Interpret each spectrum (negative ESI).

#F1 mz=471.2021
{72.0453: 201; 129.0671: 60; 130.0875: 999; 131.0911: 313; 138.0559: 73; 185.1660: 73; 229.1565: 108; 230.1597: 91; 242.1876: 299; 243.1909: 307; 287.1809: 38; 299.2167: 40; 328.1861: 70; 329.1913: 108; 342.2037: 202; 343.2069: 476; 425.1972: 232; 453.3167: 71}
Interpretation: Ion formula C26H31O8-; adduct and structure open. This scan alone may not settle the call.

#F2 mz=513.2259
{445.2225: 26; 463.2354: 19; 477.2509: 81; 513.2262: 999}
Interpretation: Best ion formula, uncertain: C26H38ClO8-.

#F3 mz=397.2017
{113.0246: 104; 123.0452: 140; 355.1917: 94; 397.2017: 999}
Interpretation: Best ion formula, uncertain: C24H29O5-. (p = 0.68).
Assigned peaks: 397.2017 C24H29O5- (precursor); 355.1917 C22H27O4- (loss of C2H2O); 123.0452 C7H7O2-; 113.0246 C5H5O3-
Ranked candidates for C24H30O5 [M-H]-: CC(=O)OCC(=O)C1C(C)CC2C3CCC4=CC(=O)C=CC4(C)C34OC4CC21C (0.07); Resibufagin, CC12CCC3C(CCC4CC(O)CCC43C=O)C13OC3CC2c1ccc(=O)oc1 (0.07); CC(=O)OCC(=O)C1C(C)CC2C3CCC4=CC(=O)C=CC4(C)C3C(=O)CC21C (0.07); none of these (0.79)

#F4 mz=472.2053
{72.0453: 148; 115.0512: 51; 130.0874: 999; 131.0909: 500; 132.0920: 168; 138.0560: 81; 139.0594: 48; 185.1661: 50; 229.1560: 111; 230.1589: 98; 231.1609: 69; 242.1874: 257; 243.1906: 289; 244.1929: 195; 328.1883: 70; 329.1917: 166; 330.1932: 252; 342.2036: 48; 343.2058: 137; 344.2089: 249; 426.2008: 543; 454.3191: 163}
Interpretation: Ion formula C26H31O8-; adduct and structure open. What was isolated is the M+1 isotope of that ion.

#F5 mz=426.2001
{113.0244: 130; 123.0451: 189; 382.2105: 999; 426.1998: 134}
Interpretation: Ion formula C25H29O6-; adduct and structure open. What was isolated is the M+1 isotope of that ion.

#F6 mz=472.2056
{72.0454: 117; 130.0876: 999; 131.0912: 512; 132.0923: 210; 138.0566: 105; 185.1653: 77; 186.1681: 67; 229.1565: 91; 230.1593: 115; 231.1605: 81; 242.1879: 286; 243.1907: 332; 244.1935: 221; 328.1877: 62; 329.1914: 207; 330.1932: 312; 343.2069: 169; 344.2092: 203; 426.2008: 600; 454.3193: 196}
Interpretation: Ion formula C26H31O8-; adduct and structure open. What was isolated is the M+1 isotope of that ion.

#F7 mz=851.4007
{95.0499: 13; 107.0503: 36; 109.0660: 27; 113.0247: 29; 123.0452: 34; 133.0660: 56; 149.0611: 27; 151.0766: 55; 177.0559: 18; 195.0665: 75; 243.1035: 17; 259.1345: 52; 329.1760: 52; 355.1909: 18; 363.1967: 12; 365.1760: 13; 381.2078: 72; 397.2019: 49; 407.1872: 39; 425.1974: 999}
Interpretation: Best ion formula, uncertain: C50H59O12-. (p = 0.86).
Assigned peaks: 425.1974 C25H29O6-; 397.2019 C24H29O5-; 381.2078 C24H29O4-; 329.1760 C20H25O4-; 259.1345 C16H19O3-; 195.0665 C10H11O4-; 151.0766 C9H11O2-; 133.0660 C9H9O-

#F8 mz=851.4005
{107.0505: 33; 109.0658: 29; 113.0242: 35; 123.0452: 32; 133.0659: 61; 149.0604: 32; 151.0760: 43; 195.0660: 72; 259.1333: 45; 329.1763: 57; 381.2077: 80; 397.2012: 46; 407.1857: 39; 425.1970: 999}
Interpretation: Best ion formula, uncertain: C50H59O12-. (p = 0.86).
Assigned peaks: 425.1970 C25H29O6-; 397.2012 C24H29O5-; 381.2077 C24H29O4-; 329.1763 C20H25O4-; 259.1333 C16H19O3-; 195.0660 C10H11O4-; 151.0760 C9H11O2-; 133.0659 C9H9O-
